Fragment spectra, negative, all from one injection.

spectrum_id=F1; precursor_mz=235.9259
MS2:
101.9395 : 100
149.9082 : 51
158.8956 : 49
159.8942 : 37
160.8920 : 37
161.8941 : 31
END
Likely inorganic or metal-containing ion. This scan alone may not settle the call. Estimated probability 0.78. It comes off at 0.3 min. Energy setting: 15.

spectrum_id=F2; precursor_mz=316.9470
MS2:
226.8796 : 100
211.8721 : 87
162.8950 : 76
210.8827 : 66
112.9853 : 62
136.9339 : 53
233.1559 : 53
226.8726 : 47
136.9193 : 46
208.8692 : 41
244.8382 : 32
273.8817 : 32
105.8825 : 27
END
Likely inorganic or metal-containing ion. This scan alone may not settle the call. Estimated probability 0.78. It comes off at 0.3 min. Energy setting: 15.

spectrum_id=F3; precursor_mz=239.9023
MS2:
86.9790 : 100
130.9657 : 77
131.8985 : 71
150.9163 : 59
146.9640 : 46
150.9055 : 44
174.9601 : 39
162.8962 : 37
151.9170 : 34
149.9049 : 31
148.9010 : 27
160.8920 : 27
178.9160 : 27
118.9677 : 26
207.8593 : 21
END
Likely inorganic or metal-containing ion. This scan alone may not settle the call. Estimated probability 0.78. It comes off at 0.3 min. Energy setting: 15.

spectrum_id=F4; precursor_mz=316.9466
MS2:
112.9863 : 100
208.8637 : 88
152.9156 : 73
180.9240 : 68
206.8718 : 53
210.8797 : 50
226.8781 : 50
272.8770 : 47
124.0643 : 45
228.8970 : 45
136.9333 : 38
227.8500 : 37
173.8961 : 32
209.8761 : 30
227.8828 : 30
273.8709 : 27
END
Likely inorganic or metal-containing ion. This scan alone may not settle the call. Estimated probability 0.78. It comes off at 0.4 min. Energy setting: 15.

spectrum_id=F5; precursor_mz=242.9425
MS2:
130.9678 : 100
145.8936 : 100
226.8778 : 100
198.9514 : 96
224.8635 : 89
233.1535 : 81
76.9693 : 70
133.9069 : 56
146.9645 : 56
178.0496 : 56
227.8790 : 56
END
Likely inorganic or metal-containing ion. This scan alone may not settle the call. Estimated probability 0.78. It comes off at 0.4 min. Energy setting: 15.

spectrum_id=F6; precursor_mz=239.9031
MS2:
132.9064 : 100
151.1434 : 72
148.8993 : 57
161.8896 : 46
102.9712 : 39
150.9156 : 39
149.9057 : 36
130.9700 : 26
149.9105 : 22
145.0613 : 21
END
Likely inorganic or metal-containing ion. This scan alone may not settle the call. Estimated probability 0.78. It comes off at 0.4 min. Energy setting: 15.

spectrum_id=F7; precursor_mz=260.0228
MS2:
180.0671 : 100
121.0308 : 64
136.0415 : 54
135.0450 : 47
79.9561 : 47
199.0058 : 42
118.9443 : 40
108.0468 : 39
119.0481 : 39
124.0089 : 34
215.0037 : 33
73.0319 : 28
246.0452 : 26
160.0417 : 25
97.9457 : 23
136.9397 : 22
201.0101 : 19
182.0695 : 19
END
Tentative composition C9H10NO6S-. Estimated probability 0.80. It comes off at 0.9 min. Energy setting: 15.
Peaks:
m/z 108.0468 C6H6NO- (loss of C3H4O5S)
m/z 121.0308 C7H5O2- (loss of C2H5NO4S)
m/z 124.0089 C2H6NO3S- (loss of C7H4O3)
m/z 135.0450 C8H7O2- (loss of CH3NO4S)
m/z 136.0415 C7H6NO2- (loss of C2H4O4S)
m/z 160.0417 C9H6NO2- (loss of H4O4S)
m/z 180.0671 C9H10NO3- (loss of SO3)
m/z 199.0058 C8H7O4S- (loss of CH3NO2)
m/z 215.0037 C8H7O5S- (loss of CH3NO)

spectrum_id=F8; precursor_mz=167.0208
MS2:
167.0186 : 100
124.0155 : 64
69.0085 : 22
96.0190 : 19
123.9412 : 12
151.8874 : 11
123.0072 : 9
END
Tentative formulas, best first: C5H3N4O3- 0.88. Top candidate: [M-H]- of C5H4N4O3. If C5H3N4O3-: fragment formulas: 124.0155 C4H2N3O2-, 69.0085 C2HN2O-. Mass differences fit HNCO to 124.0155. It comes off at 1.0 min. Energy setting: 15.

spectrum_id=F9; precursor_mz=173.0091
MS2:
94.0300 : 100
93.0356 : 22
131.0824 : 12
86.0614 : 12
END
Tentative composition C6H5O6-. Some main peaks are unassigned, so the spectrum may be mixed. It comes off at 1.0 min. Energy setting: 15.

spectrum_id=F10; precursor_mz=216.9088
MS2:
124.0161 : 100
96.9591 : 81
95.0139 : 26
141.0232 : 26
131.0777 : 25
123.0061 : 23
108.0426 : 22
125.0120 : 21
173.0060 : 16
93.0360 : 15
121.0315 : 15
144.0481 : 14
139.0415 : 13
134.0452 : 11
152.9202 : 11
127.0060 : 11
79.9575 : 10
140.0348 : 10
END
Likely inorganic or metal-containing ion. This scan alone may not settle the call. Estimated probability 0.78. It comes off at 1.1 min. Energy setting: 15.

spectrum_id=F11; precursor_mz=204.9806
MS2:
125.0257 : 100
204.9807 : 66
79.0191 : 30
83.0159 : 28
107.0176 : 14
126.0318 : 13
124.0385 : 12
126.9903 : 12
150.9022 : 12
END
Likely formula C6H6O6S ([M-H]-, ion C6H5O6S-). Likely class: Organic sulfuric acids and derivatives. This scan alone may not settle the call. Estimated probability 0.93. It comes off at 1.2 min. Energy setting: 15.
Peaks:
m/z 79.0191 C5H3O- (loss of CH2O5S)
m/z 125.0257 C6H5O3- (loss of SO3)
m/z 204.9807 C6H5O6S- precursor
Structure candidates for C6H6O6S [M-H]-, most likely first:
Pyrogallol-2-O-sulfate, O=S(=O)(O)Oc1c(O)cccc1O (0.06)
4-hydroxycatechol sulfate, O=S(=O)(O)Oc1cc(O)ccc1O (0.06)
Pyrogallol-1-O-sulphate, O=S(=O)(O)Oc1cccc(O)c1O (0.04)
(3,4-dihydroxyphenyl) hydrogen sulfate, O=S(=O)(O)Oc1ccc(O)c(O)c1 (in silico) (0.03)
something else (0.81)

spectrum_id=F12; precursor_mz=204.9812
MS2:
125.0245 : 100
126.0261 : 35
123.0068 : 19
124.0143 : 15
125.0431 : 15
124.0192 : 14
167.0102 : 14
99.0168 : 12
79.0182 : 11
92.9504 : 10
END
Ion formula C6H5O6S-; adduct and structure open. This scan alone may not settle the call. Some main peaks are unassigned, so the spectrum may be mixed. It comes off at 1.3 min. Energy setting: 15.

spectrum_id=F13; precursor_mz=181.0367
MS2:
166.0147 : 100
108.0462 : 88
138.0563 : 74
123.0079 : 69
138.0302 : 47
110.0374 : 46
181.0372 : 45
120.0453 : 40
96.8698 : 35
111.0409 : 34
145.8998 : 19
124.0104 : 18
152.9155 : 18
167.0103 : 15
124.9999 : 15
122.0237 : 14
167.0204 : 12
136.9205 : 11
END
Likely formula C6H6N4O3 ([M-H]-, ion C6H5N4O3-). It comes off at 1.4 min. Energy setting: 15.

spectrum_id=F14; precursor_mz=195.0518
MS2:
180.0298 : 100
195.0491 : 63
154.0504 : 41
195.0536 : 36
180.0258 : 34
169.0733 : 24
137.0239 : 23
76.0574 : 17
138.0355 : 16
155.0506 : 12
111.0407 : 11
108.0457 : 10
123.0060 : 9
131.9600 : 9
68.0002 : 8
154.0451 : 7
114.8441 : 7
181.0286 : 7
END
Likely formula C7H8N4O3 ([M-H]-, ion C7H7N4O3-). Estimated probability 0.77. It comes off at 1.6 min. Energy setting: 15.
Peaks:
m/z 108.0457 C6H6NO- (loss of CHN3O2)
m/z 195.0536 C7H7N4O3- precursor
Structure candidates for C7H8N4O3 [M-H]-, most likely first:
Cn1c(=O)n(C)c2c(=O)[nH]c(=O)[nH]c21 (0.22)
1,7-dimethyluric acid, Cn1c(=O)[nH]c2[nH]c(=O)n(C)c2c1=O (0.19)
6,8-dihydroxy-3,7-dimethylpurin-2-one, Cn1c(=O)[nH]c(=O)c2c1[nH]c(=O)n2C (0.12)
1,9-dimethyluric acid, Cn1c(=O)[nH]c2c([nH]c(=O)n2C)c1=O (0.03)
something else (0.44)

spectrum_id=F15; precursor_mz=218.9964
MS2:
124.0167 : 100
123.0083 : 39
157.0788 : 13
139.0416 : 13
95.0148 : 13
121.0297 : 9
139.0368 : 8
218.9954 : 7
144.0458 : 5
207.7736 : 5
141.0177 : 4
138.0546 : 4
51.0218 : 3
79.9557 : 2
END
Likely formula C7H8O6S ([M-H]-, ion C7H7O6S-). This scan alone may not settle the call. Estimated probability 0.93. It comes off at 1.7 min. Energy setting: 15.
Peaks:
m/z 95.0148 C5H3O2- (loss of C2H4O4S)
m/z 121.0297 C7H5O2- (loss of H2O4S)
m/z 139.0416 C7H7O3- (loss of SO3)
m/z 218.9954 C7H7O6S- precursor

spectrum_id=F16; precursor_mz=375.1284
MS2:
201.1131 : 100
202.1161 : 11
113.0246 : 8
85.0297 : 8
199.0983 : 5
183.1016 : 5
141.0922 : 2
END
Tentative composition C16H23O10-. This scan alone may not settle the call. Estimated probability 0.77. It comes off at 1.9 min. Energy setting: 15.
Peaks:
m/z 85.0297 C4H5O2-
m/z 113.0246 C5H5O3-
m/z 183.1016 C10H15O3- (loss of C6H8O7)
m/z 199.0983 C10H15O4- (loss of C6H8O6)
m/z 201.1131 C10H17O4- (loss of C6H6O6)
Structure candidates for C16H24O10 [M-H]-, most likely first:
CCC(C)(C)C(=O)OCCCC(=O)OC(CC(=O)O)(CC(=O)O)C(=O)O (0.11)
something else (0.89)

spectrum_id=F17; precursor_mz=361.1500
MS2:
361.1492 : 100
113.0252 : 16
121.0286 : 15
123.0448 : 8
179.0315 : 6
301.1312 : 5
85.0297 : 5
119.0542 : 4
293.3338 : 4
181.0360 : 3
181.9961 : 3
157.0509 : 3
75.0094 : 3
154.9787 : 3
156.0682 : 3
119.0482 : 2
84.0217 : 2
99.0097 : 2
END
Tentative composition C16H25O9-. Estimated probability 0.84. It comes off at 2.1 min. Energy setting: 15.
Peaks:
m/z 75.0094 C2H3O3-
m/z 85.0297 C4H5O2-
m/z 99.0097 C4H3O3-
m/z 113.0252 C5H5O3-
m/z 121.0286 C7H5O2-
m/z 123.0448 C7H7O2-
m/z 157.0509 C7H9O4-
m/z 181.0360 C5H9O7- (loss of C11H16O2)
m/z 301.1312 C14H21O7- (loss of C2H4O2)
m/z 361.1492 C16H25O9- precursor

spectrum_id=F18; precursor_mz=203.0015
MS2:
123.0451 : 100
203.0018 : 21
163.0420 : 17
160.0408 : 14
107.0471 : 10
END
Likely formula C7H8O5S ([M-H]-, ion C7H7O5S-). Estimated probability 0.79. It comes off at 2.8 min. Energy setting: 15.
Peaks:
m/z 123.0451 C7H7O2- (loss of SO3)
m/z 203.0018 C7H7O5S- precursor

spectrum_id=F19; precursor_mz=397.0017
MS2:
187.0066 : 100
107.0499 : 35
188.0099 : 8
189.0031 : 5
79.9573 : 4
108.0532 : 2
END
Tentative formulas, best first: C11H13N2O10S2- 0.15. It comes off at 2.9 min. Energy setting: 15.

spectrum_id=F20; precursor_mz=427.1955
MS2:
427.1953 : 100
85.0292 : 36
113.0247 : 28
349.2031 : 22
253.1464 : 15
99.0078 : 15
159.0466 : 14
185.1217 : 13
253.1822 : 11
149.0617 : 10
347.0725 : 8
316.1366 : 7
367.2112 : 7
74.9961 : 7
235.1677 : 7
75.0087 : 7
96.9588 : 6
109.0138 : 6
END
Tentative composition C21H31O9-. This scan alone may not settle the call. Estimated probability 0.76. It comes off at 3.1 min. Energy setting: 15.
Peaks:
m/z 75.0087 C2H3O3-
m/z 85.0292 C4H5O2-
m/z 99.0078 C4H3O3-
m/z 109.0138 C2H5O5-
m/z 113.0247 C5H5O3-
m/z 149.0617 C9H9O2-
m/z 159.0466 C10H7O2-
m/z 253.1464 C14H21O4- (loss of C7H10O5)
m/z 253.1822 C15H25O3- (loss of C6H6O6)
m/z 349.2031 C20H29O5- (loss of CH2O4)
m/z 427.1953 C21H31O9- precursor

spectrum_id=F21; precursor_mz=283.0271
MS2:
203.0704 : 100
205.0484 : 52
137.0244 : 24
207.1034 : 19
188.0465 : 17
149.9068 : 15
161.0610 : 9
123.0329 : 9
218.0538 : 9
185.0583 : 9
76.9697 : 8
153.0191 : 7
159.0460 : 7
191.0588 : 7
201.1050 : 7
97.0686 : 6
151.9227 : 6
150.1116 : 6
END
Tentative composition C12H11O6S-. This scan alone may not settle the call. Estimated probability 0.78. It comes off at 3.2 min. Energy setting: 15.
Peaks:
m/z 76.9697 CHO2S-
m/z 137.0244 C7H5O3- (loss of C5H6O3S)
m/z 153.0191 C7H5O4- (loss of C5H6O2S)
m/z 159.0460 C10H7O2- (loss of C2H4O4S)
m/z 161.0610 C10H9O2- (loss of C2H2O4S)
m/z 203.0704 C12H11O3- (loss of SO3)

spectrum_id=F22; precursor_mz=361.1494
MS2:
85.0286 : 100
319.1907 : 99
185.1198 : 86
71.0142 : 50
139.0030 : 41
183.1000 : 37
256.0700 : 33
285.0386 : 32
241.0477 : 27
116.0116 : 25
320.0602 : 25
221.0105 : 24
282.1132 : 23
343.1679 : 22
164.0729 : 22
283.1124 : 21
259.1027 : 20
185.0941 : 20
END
Tentative composition C16H25O9-. This scan alone may not settle the call. Some main peaks are unassigned, so the spectrum may be mixed. It comes off at 3.3 min. Energy setting: 15.

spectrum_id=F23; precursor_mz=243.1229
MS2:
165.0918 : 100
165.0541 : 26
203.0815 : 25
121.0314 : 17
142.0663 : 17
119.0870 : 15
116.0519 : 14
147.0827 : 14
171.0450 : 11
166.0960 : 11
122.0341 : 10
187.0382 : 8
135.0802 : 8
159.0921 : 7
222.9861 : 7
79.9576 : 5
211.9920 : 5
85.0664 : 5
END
Tentative composition C12H19O5-. Estimated probability 0.58. It comes off at 3.4 min. Energy setting: 15.
Peaks:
m/z 85.0664 C5H9O- (loss of C7H10O4)
m/z 119.0870 C9H11- (loss of C3H8O5)
m/z 147.0827 C10H11O- (loss of C2H8O4)
m/z 165.0918 C10H13O2- (loss of C2H6O3)

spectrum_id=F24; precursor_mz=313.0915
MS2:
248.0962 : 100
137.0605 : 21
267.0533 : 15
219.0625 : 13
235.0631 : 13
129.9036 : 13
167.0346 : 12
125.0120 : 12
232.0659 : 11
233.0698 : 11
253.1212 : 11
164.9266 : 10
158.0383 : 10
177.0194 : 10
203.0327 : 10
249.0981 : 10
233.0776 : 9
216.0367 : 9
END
Tentative composition C14H17O8-. This scan alone may not settle the call. Some main peaks are unassigned, so the spectrum may be mixed. It comes off at 3.6 min. Energy setting: 15.

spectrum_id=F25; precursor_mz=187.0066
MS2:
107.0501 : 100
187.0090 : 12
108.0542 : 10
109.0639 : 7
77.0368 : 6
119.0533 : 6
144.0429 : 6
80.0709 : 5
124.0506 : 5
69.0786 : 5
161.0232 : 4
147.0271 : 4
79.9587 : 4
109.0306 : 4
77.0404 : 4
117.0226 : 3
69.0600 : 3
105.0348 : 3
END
Likely p-Cresol sulfate, Cc1ccc(OS(=O)(=O)O)cc1 (C7H8O4S, [M-H]-). Likely class: Organic sulfuric acids and derivatives. This scan alone may not settle the call. Estimated probability 0.78. It comes off at 3.6 min. Energy setting: 15.
Peaks:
m/z 107.0501 C7H7O- (loss of SO3)
m/z 187.0090 C7H7O4S- precursor
Structure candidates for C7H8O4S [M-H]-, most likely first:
p-Cresol sulfate, Cc1ccc(OS(=O)(=O)O)cc1 (0.78)
something else (0.22)

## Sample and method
Mass spectrometer: Waters SYNAPT G2-S
